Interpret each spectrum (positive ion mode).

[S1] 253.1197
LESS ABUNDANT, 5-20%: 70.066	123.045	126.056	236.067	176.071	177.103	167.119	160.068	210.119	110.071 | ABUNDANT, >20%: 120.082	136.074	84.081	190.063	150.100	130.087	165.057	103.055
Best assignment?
Ion formula probably C12H17N2O4+. Confidence 0.52. Eluted at 26 s.
Peaks: 190.063 = C11H10O3+• | 177.103 = C10H13N2O+ (C2H4O3 lost) | 176.071 = C10H10NO2+ (C2H7NO2 lost) | 167.119 = C9H15N2O+ (C3H2O3 lost) | 165.057 = C12H7N+• | 130.087 = C6H12NO2+ | 126.056 = C6H8NO2+ | 123.045 = C7H7O2+ | 120.082 = C8H10N+ | 103.055 = C8H7+ | 84.081 = C5H10N+ | 70.066 = C4H8N+

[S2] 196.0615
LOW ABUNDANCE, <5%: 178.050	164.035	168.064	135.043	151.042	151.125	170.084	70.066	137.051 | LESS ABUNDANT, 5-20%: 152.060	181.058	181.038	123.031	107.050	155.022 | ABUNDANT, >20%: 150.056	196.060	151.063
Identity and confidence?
Ion formula probably C9H10NO4+. The call may need more than this one scan. Confidence 0.73. Eluted at 29 s.
Peaks: 196.060 = C9H10NO4+ precursor | 164.035 = C8H6NO3+ (CH4O lost) | 151.063 = C8H9NO2+• | 150.056 = C8H8NO2+ (CH2O2 lost) | 107.050 = C7H7O+ (C2H3NO3 lost)

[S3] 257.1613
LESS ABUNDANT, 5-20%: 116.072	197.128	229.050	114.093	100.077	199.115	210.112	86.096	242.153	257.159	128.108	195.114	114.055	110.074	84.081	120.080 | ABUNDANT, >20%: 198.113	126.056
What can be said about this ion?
Ion formula probably C11H21N4O3+. This scan alone may not settle the call. Confidence 0.70. Eluted at 32 s.
Ranked candidates for C11H20N4O3 [M+H]+: NC(N)=NCCCCC(=O)N1CCCC1C(=O)O (in silico), p=11% | something else, p=89%
Peaks: 257.159 = C11H21N4O3+ precursor | 198.113 = C10H16NO3+ (CH5N3 lost) | 195.114 = C10H15N2O2+ (CH6N2O lost) | 128.108 = C7H14NO+ | 126.056 = C6H8NO2+ | 116.072 = C5H10NO2+ | 114.093 = C6H12NO+ | 114.055 = C5H8NO2+ | 100.077 = C5H10NO+ | 86.096 = C5H12N+ | 84.081 = C5H10N+

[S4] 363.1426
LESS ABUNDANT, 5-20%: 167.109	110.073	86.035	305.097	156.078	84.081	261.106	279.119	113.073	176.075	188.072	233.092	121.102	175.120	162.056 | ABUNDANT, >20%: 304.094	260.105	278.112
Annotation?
By mass alone: 121.102 C9H13+, 113.073 C5H9N2O+, 84.081 C5H10N+. Eluted at 40 s.

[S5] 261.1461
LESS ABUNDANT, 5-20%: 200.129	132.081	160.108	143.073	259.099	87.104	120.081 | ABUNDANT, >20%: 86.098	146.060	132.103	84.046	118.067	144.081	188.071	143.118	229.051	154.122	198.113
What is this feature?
Ion formula probably C11H21N2O5+. Likely class: Carboxylic acids and derivatives. Confidence 0.56. Eluted at 53 s.
Ranked candidates for C11H20N2O5 [M+H]+: gamma-Glu-Ile, CCC(C)C(NC(=O)CCC(N)C(=O)O)C(=O)O, p=21% | 2-[[(4S)-4-amino-4-carboxybutanoyl]amino]hexanoic acid, CCCCC(NC(=O)CCC(N)C(=O)O)C(=O)O, p=7% | gamma-Glutamylleucine, CC(C)CC(NC(=O)CCC(N)C(=O)O)C(=O)O, p=5% | something else, p=67%
Peaks: 200.129 = C10H18NO3+ (CH3NO2 lost) | 198.113 = C10H16NO3+ (CH5NO2 lost) | 146.060 = C9H8NO+ | 144.081 = C10H10N+ | 143.118 = C7H15N2O+ | 143.073 = C10H9N+• | 132.103 = C6H14NO2+ | 132.081 = C9H10N+ | 120.081 = C8H10N+ | 86.098 = C5H12N+ | 84.046 = C4H6NO+

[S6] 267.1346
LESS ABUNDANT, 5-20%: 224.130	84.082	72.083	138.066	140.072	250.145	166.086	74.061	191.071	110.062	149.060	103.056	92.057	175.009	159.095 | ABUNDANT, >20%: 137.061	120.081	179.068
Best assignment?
Ion formula probably C13H19N2O4+. Likely class: Carboxylic acids and derivatives. This scan alone may not settle the call. Confidence 0.69. Eluted at 55 s.
Peaks: 224.130 = C12H18NO3+ (HNCO lost) | 191.071 = C11H11O3+ (C2H8N2O lost) | 149.060 = C9H9O2+ | 140.072 = C7H10NO2+ | 137.061 = C8H9O2+ | 120.081 = C8H10N+ | 110.062 = C6H8NO+ | 103.056 = C8H7+ | 84.082 = C5H10N+ | 74.061 = C3H8NO+

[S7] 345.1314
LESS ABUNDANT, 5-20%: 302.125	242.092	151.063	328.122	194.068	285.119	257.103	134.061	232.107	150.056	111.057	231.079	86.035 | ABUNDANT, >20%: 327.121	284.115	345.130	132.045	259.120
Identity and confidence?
Tentative formulas, best first: C14H21N2O8+ (85% of fragment height). Precursor loses H2O to 327.121, HNCO to 302.125. Eluted at 56 s.

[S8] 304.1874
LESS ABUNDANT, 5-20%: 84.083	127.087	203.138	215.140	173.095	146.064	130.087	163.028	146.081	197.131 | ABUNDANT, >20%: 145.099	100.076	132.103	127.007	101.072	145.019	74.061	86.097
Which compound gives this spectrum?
Likely formula C13H25N3O5 ([M+H]+, ion C13H26N3O5+). Confidence 0.86. Eluted at 59 s.
Ranked candidates for C13H25N3O5 [M+H]+: Thr-Ala-Leu, CC(C)CC(NC(=O)C(C)NC(=O)C(N)C(C)O)C(=O)O, p=10% | Thr-Ala-Ile, CCC(C)C(NC(=O)C(C)NC(=O)C(N)C(C)O)C(=O)O, p=10% | something else, p=80%
Peaks: 215.140 = C10H19N2O3+ (C3H7NO2 lost) | 197.131 = C10H17N2O2+ | 145.099 = C6H13N2O2+ | 132.103 = C6H14NO2+ | 130.087 = C6H12NO2+ | 127.087 = C6H11N2O+ | 101.072 = C4H9N2O+ | 100.076 = C5H10NO+ | 86.097 = C5H12N+ | 74.061 = C3H8NO+

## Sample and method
Source: Mus musculus
Mass spectrometer: maXis
Sample: time: day 15; extract: 50% methanol; sex: male; material: feces; treatment: Salmonella infection; health: healthy; method: C18 reverse phase, positive ESI, Bruker maXis Impact
Project: SEED - Mouse Fecal Samples
Keywords: mouse, fecal, CMI, SEED
